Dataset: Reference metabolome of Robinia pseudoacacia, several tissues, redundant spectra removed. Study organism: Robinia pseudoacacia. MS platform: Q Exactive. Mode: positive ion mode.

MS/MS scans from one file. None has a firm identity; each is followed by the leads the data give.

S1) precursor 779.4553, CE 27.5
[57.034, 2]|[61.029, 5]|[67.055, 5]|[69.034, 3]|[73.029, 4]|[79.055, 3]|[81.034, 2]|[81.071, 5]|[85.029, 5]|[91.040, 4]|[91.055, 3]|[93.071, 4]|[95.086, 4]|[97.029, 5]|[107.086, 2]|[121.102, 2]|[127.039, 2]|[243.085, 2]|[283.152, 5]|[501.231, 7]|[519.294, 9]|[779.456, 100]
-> Ion C40H68NaO13+, likely [M+Na]+ of C40H68O13; structure open. (p = 0.81).
Assigned peaks: 57.034: C3H5O+; 61.029: C2H5O2+; 67.055: C5H7+; 69.034: C4H5O+; 73.029: C3H5O2+; 79.055: C6H7+; 81.034: C5H5O+; 81.071: C6H9+; 85.029: C4H5O2+; 91.040: C3H7O3+; 91.055: C7H7+; 93.071: C7H9+; 95.086: C7H11+; 97.029: C5H5O2+; 107.086: C8H11+; 121.102: C9H13+; 127.039: C6H7O3+; 243.085: C9H16NaO6+; 283.152: C13H24NaO5+; 501.231: C22H38NaO11+; 519.294: C27H44NaO8+; 779.456: C40H68NaO13+ precursor

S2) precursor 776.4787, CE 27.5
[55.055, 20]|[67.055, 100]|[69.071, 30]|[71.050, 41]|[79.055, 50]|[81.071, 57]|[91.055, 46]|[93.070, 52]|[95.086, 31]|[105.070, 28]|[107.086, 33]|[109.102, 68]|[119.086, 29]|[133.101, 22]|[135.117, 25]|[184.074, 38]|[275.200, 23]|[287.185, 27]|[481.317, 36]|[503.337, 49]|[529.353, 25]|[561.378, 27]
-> Fragments with one fitting formula: 135.117 C10H15+, 133.101 C10H13+, 119.086 C9H11+, 109.102 C8H13+, 107.086 C8H11+, 105.070 C8H9+, 95.086 C7H11+, 93.070 C7H9+, 91.055 C7H7+, 81.071 C6H9+, 79.055 C6H7+. Often a marker: 91.055 (benzyl or tropylium); isomers are possible.

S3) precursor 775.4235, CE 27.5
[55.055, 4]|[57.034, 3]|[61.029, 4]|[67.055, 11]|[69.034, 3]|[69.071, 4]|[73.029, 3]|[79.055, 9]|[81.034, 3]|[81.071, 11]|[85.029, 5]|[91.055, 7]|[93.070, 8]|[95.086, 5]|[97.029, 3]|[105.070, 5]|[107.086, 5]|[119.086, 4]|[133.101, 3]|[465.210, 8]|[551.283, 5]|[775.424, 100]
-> Fragments with one fitting formula: 133.101 C10H13+, 119.086 C9H11+, 107.086 C8H11+, 105.070 C8H9+, 97.029 C5H5O2+, 95.086 C7H11+, 93.070 C7H9+, 91.055 C7H7+, 85.029 C4H5O2+, 81.071 C6H9+, 81.034 C5H5O+. Often a marker: 91.055 (benzyl or tropylium); isomers are possible.

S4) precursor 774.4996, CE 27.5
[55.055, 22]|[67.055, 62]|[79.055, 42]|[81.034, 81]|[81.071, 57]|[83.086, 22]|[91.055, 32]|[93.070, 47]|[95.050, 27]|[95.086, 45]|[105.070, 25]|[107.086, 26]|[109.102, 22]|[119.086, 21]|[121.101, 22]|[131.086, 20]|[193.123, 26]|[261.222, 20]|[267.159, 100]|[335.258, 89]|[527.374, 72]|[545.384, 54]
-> Fragments with one fitting formula: 131.086 C10H11+, 121.101 C9H13+, 119.086 C9H11+, 109.102 C8H13+, 107.086 C8H11+, 105.070 C8H9+, 95.086 C7H11+, 95.050 C6H7O+, 93.070 C7H9+, 91.055 C7H7+, 83.086 C6H11+, 81.071 C6H9+, 81.034 C5H5O+. Often a marker: 91.055 (benzyl or tropylium); isomers are possible.

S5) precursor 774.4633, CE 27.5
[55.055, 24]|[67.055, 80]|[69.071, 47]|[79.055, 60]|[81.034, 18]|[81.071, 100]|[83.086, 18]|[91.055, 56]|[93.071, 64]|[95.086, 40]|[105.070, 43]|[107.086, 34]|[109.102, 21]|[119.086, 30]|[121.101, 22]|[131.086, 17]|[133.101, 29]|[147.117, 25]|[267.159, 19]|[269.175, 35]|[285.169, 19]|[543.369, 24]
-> Ion C39H68NO14+, likely [M+NH4]+ of C39H64O14; structure open. (p = 0.79).
Assigned peaks: 55.055: C4H7+; 67.055: C5H7+; 69.071: C5H9+; 79.055: C6H7+; 81.034: C5H5O+; 81.071: C6H9+; 83.086: C6H11+; 91.055: C7H7+; 93.071: C7H9+; 95.086: C7H11+; 105.070: C8H9+; 107.086: C8H11+; 109.102: C8H13+; 119.086: C9H11+; 121.101: C9H13+; 131.086: C10H11+; 133.101: C10H13+; 147.117: C11H15+; 267.159: C15H23O4+; 269.175: C15H25O4+; 285.169: C15H25O5+

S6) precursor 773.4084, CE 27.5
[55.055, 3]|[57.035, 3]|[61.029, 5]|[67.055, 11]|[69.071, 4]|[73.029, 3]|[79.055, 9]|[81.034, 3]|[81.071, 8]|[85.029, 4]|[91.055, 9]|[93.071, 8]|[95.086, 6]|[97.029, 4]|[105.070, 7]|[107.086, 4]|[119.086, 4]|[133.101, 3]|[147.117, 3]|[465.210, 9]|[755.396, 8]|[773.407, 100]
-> Best ion formula, uncertain: C40H62NaO13+. (p = 0.57).
Assigned peaks: 55.055: C4H7+; 57.035: C3H5O+; 61.029: C2H5O2+; 67.055: C5H7+; 69.071: C5H9+; 73.029: C3H5O2+; 79.055: C6H7+; 81.034: C5H5O+; 81.071: C6H9+; 85.029: C4H5O2+; 91.055: C7H7+; 93.071: C7H9+; 95.086: C7H11+; 97.029: C5H5O2+; 105.070: C8H9+; 107.086: C8H11+; 119.086: C9H11+; 133.101: C10H13+; 147.117: C11H15+; 465.210: C22H34NaO9+; 773.407: C40H62NaO13+ precursor
Ranked candidates for C40H62O13 [M+Na]+: C=C1CC2CCC(O)C=CC(O)C3OC4CCC(CC(=O)CC5C(CC6OC(CCC1O2)CC(C)C6=C)OC(CC(O)CO)C5OC)OC4C(O)C3O: 0.18; C=C1CC2CCC(=O)CC3OC4C(O)CC(CCC(O)CC(=O)CC5C(CC6OC(CCC1O2)CC(C)C6=C)OC(CC(O)CO)C5OC)OC4C3O: 0.06; other: 0.76

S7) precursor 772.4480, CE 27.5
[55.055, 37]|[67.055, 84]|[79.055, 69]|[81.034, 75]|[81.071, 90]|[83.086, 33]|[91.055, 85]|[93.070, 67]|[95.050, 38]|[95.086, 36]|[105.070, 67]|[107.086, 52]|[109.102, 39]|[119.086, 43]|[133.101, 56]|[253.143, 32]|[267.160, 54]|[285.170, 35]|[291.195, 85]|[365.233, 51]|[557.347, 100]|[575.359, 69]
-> Ion C39H66NO14+, likely [M+NH4]+ of C39H62O14; structure open. (p = 0.81).
Assigned peaks: 55.055: C4H7+; 67.055: C5H7+; 79.055: C6H7+; 81.034: C5H5O+; 81.071: C6H9+; 83.086: C6H11+; 91.055: C7H7+; 93.070: C7H9+; 95.050: C6H7O+; 95.086: C7H11+; 105.070: C8H9+; 107.086: C8H11+; 109.102: C8H13+; 119.086: C9H11+; 133.101: C10H13+; 253.143: C14H21O4+; 267.160: C15H23O4+; 285.170: C15H25O5+; 291.195: C18H27O3+; 365.233: C21H33O5+; 575.359: C33H51O8+ (C6H15NO6 lost)

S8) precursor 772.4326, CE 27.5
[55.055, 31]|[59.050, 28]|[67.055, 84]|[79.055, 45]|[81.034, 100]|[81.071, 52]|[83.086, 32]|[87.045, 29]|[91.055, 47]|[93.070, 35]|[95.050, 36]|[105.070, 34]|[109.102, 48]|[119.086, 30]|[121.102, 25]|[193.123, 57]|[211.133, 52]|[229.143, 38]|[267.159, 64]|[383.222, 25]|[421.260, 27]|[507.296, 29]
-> Fragments with one fitting formula: 121.102 C9H13+, 119.086 C9H11+, 109.102 C8H13+, 105.070 C8H9+, 95.050 C6H7O+, 93.070 C7H9+, 91.055 C7H7+, 87.045 C4H7O2+, 83.086 C6H11+, 81.071 C6H9+, 81.034 C5H5O+, 79.055 C6H7+. Often a marker: 91.055 (benzyl or tropylium); isomers are possible.

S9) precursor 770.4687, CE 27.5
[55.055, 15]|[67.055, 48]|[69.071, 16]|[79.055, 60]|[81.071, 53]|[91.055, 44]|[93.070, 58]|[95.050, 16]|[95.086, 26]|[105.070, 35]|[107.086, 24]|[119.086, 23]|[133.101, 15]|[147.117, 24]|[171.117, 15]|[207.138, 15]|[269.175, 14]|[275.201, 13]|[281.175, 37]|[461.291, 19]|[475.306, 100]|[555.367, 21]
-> Fragments with one fitting formula: 171.117 C13H15+, 147.117 C11H15+, 133.101 C10H13+, 119.086 C9H11+, 107.086 C8H11+, 105.070 C8H9+, 95.086 C7H11+, 95.050 C6H7O+, 93.070 C7H9+, 91.055 C7H7+. Often a marker: 91.055 (benzyl or tropylium); isomers are possible.

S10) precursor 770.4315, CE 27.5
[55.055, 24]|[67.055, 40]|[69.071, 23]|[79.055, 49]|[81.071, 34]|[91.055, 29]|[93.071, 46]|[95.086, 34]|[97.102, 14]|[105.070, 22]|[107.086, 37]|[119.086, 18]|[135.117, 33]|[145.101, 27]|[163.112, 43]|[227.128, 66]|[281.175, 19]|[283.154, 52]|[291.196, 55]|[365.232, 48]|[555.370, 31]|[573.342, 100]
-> Ion C39H64NO14+, likely [M+NH4]+ of C39H60O14; structure open. (p = 0.75).
Assigned peaks: 55.055: C4H7+; 67.055: C5H7+; 69.071: C5H9+; 79.055: C6H7+; 81.071: C6H9+; 91.055: C7H7+; 93.071: C7H9+; 95.086: C7H11+; 97.102: C7H13+; 105.070: C8H9+; 107.086: C8H11+; 119.086: C9H11+; 135.117: C10H15+; 145.101: C11H13+; 163.112: C11H15O+; 227.128: C12H19O4+; 281.175: C16H25O4+; 283.154: C15H23O5+; 291.196: C18H27O3+; 365.232: C21H33O5+; 555.370: C34H51O6+; 573.342: C33H49O8+ (C6H15NO6 lost)

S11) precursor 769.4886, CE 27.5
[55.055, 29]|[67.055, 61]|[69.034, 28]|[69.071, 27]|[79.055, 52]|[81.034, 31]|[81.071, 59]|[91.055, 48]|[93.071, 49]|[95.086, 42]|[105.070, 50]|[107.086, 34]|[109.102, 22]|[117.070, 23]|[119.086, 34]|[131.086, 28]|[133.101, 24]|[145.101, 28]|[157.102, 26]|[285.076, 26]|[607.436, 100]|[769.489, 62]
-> Losses from the precursor: C6H10O5 to 607.436. Fragments with one fitting formula: 157.102 C12H13+, 145.101 C11H13+, 133.101 C10H13+, 131.086 C10H11+, 119.086 C9H11+, 117.070 C9H9+, 109.102 C8H13+, 107.086 C8H11+, 105.070 C8H9+, 95.086 C7H11+, 93.071 C7H9+, 91.055 C7H7+, 81.071 C6H9+. Often a marker: 91.055 (benzyl or tropylium); isomers are possible.

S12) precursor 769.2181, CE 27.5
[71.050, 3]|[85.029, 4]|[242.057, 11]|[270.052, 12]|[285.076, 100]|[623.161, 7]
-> Ion C34H41O20+, likely [M+H]+ of C34H40O20; structure open. (p = 0.82).
Assigned peaks: 242.057: C14H10O4+•; 270.052: C15H10O5+•; 285.076: C16H13O5+; 623.161: C28H31O16+ (C6H10O4 lost)
Ranked candidates for C34H40O20 [M+H]+: Acacetin 7-O-, COc1ccc(-c2cc(=O)c3c(O)cc(OC4OC(COC5OC(C)C(O)C(O)C5O)C(O)C(O)C4OC4OC(C(=O)O)C(O)C(O)C4O)cc3o2)cc1: 0.14; other: 0.86

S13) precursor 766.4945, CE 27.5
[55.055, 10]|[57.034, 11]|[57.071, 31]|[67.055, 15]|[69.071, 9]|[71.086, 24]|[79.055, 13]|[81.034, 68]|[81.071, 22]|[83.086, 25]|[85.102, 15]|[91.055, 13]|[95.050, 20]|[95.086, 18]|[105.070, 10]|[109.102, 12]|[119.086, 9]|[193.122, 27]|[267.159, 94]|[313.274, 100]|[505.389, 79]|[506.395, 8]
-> Best ion formula, uncertain: C38H72NO14+. (p = 0.68).
Assigned peaks: 55.055: C4H7+; 57.034: C3H5O+; 57.071: C4H9+; 67.055: C5H7+; 69.071: C5H9+; 71.086: C5H11+; 79.055: C6H7+; 81.034: C5H5O+; 81.071: C6H9+; 83.086: C6H11+; 85.102: C6H13+; 91.055: C7H7+; 95.050: C6H7O+; 95.086: C7H11+; 105.070: C8H9+; 109.102: C8H13+; 119.086: C9H11+; 193.122: C12H17O2+; 267.159: C15H23O4+; 313.274: C19H37O3+

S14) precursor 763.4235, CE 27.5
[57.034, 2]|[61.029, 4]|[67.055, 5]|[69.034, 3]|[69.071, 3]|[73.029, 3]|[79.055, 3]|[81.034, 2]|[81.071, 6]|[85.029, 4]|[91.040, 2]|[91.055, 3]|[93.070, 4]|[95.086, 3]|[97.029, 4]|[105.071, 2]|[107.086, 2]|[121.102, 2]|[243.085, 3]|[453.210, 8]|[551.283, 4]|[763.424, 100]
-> Fragments with one fitting formula: 121.102 C9H13+, 107.086 C8H11+, 105.071 C8H9+, 97.029 C5H5O2+, 93.070 C7H9+, 85.029 C4H5O2+, 79.055 C6H7+.

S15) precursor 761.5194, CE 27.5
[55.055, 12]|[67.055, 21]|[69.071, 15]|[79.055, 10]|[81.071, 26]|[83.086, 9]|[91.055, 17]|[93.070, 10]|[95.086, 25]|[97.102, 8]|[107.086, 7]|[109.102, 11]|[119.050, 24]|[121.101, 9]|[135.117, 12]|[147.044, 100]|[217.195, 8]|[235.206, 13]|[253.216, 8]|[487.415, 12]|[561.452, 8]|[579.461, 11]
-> Ion C44H73O10+, likely [M+H]+ of C44H72O10; structure open. (p = 0.85).
Assigned peaks: 55.055: C4H7+; 67.055: C5H7+; 69.071: C5H9+; 79.055: C6H7+; 81.071: C6H9+; 83.086: C6H11+; 91.055: C7H7+; 93.070: C7H9+; 95.086: C7H11+; 97.102: C7H13+; 107.086: C8H11+; 109.102: C8H13+; 119.050: C8H7O+; 121.101: C9H13+; 135.117: C10H15+; 147.044: C9H7O2+; 217.195: C16H25+; 235.206: C16H27O+; 253.216: C16H29O2+; 487.415: C32H55O3+; 561.452: C35H61O5+; 579.461: C35H63O6+ (C9H10O4 lost)

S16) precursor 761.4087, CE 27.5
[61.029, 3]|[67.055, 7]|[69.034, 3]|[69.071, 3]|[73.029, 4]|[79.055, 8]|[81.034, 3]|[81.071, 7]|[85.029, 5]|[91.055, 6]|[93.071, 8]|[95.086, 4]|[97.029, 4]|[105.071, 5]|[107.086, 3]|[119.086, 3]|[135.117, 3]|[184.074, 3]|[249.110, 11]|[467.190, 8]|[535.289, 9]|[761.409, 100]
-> Fragments with one fitting formula: 135.117 C10H15+, 119.086 C9H11+, 107.086 C8H11+, 105.071 C8H9+, 97.029 C5H5O2+, 95.086 C7H11+, 91.055 C7H7+, 85.029 C4H5O2+, 81.071 C6H9+. Often a marker: 91.055 (benzyl or tropylium); isomers are possible.

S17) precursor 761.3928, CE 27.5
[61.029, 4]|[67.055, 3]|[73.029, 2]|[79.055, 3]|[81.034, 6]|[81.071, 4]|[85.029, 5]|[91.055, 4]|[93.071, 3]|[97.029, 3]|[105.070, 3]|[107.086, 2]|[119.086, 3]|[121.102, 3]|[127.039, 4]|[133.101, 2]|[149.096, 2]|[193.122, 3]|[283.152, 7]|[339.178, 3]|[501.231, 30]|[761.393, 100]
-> Ion C35H62NaO16+, likely [M+Na]+ of C35H62O16; structure open. (p = 0.75).
Assigned peaks: 61.029: C2H5O2+; 67.055: C5H7+; 73.029: C3H5O2+; 79.055: C6H7+; 81.034: C5H5O+; 81.071: C6H9+; 85.029: C4H5O2+; 91.055: C7H7+; 93.071: C7H9+; 97.029: C5H5O2+; 105.070: C8H9+; 107.086: C8H11+; 119.086: C9H11+; 121.102: C9H13+; 127.039: C6H7O3+; 133.101: C10H13+; 149.096: C10H13O+; 193.122: C12H17O2+; 283.152: C13H24NaO5+; 339.178: C16H28NaO6+; 501.231: C22H38NaO11+; 761.393: C35H62NaO16+ precursor

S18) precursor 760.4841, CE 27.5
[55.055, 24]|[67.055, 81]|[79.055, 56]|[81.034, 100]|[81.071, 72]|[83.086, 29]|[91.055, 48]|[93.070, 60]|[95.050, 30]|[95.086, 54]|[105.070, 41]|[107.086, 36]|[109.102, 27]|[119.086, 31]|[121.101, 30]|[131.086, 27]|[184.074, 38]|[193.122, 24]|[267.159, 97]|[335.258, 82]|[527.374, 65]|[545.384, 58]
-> Fragments with one fitting formula: 131.086 C10H11+, 121.101 C9H13+, 119.086 C9H11+, 109.102 C8H13+, 107.086 C8H11+, 105.070 C8H9+, 95.086 C7H11+, 95.050 C6H7O+, 93.070 C7H9+, 91.055 C7H7+, 83.086 C6H11+, 81.071 C6H9+, 81.034 C5H5O+. Often a marker: 91.055 (benzyl or tropylium); isomers are possible.

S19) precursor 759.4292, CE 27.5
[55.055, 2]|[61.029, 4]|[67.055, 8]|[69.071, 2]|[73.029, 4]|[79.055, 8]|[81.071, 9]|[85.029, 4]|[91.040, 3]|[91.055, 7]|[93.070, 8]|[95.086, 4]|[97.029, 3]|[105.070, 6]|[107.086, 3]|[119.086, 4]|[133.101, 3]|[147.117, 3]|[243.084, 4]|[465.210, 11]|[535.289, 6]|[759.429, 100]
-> Ion C40H64NaO12+, likely [M+Na]+ of C40H64O12; structure open. (p = 0.75).
Assigned peaks: 55.055: C4H7+; 61.029: C2H5O2+; 67.055: C5H7+; 69.071: C5H9+; 73.029: C3H5O2+; 79.055: C6H7+; 81.071: C6H9+; 85.029: C4H5O2+; 91.040: C3H7O3+; 91.055: C7H7+; 93.070: C7H9+; 95.086: C7H11+; 97.029: C5H5O2+; 105.070: C8H9+; 107.086: C8H11+; 119.086: C9H11+; 133.101: C10H13+; 147.117: C11H15+; 243.084: C9H16NaO6+; 465.210: C22H34NaO9+; 535.289: C27H44NaO9+; 759.429: C40H64NaO12+ precursor
Ranked candidates for C40H64O12 [M+Na]+: Nonactin, CC1CC2CCC(O2)C(C)C(=O)OC(C)CC2CCC(O2)C(C)C(=O)OC(C)CC2CCC(O2)C(C)C(=O)OC(C)CC2CCC(O2)C(C)C(=O)O1: 0.10; other: 0.90

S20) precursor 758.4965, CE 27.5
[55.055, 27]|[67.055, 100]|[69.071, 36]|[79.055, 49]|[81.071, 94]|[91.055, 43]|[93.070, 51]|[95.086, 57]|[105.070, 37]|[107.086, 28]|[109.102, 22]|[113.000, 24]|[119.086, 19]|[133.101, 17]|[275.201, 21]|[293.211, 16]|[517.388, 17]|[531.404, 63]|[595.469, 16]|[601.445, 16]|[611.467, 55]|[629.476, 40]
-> Best ion formula, uncertain: C40H73NO10P+. (p = 0.61).
Assigned peaks: 55.055: C4H7+; 67.055: C5H7+; 69.071: C5H9+; 79.055: C6H7+; 81.071: C6H9+; 91.055: C7H7+; 93.070: C7H9+; 95.086: C7H11+; 105.070: C8H9+; 107.086: C8H11+; 109.102: C8H13+; 113.000: CH6O4P+; 119.086: C9H11+; 133.101: C10H13+; 275.201: C18H27O2+; 293.211: C18H29O3+; 517.388: C32H53O5+; 531.404: C33H55O5+; 595.469: C32H68O7P+ (C8H5NO3 lost); 601.445: C30H66O9P+ (C10H7NO lost)

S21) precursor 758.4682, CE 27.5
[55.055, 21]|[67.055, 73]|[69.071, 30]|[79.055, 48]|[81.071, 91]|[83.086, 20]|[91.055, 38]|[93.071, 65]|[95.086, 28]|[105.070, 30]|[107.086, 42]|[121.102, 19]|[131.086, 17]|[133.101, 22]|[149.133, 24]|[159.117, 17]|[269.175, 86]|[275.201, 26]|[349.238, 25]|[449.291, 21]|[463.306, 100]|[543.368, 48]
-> Best ion formula, uncertain: C39H68NO13+. (p = 0.59).
Assigned peaks: 55.055: C4H7+; 67.055: C5H7+; 69.071: C5H9+; 79.055: C6H7+; 81.071: C6H9+; 83.086: C6H11+; 91.055: C7H7+; 93.071: C7H9+; 95.086: C7H11+; 105.070: C8H9+; 107.086: C8H11+; 121.102: C9H13+; 131.086: C10H11+; 133.101: C10H13+; 149.133: C11H17+; 159.117: C12H15+; 269.175: C15H25O4+; 275.201: C18H27O2+; 349.238: C21H33O4+; 449.291: C26H41O6+; 463.306: C27H43O6+

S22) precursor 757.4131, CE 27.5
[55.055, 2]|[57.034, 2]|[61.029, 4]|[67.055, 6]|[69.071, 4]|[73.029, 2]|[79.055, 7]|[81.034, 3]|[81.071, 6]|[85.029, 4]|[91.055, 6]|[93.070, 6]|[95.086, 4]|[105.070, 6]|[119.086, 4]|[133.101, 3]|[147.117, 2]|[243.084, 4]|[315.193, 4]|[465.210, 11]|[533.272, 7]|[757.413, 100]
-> Fragments with one fitting formula: 147.117 C11H15+, 133.101 C10H13+, 119.086 C9H11+, 105.070 C8H9+, 95.086 C7H11+, 93.070 C7H9+, 91.055 C7H7+, 85.029 C4H5O2+, 81.034 C5H5O+. Often a marker: 91.055 (benzyl or tropylium); isomers are possible.
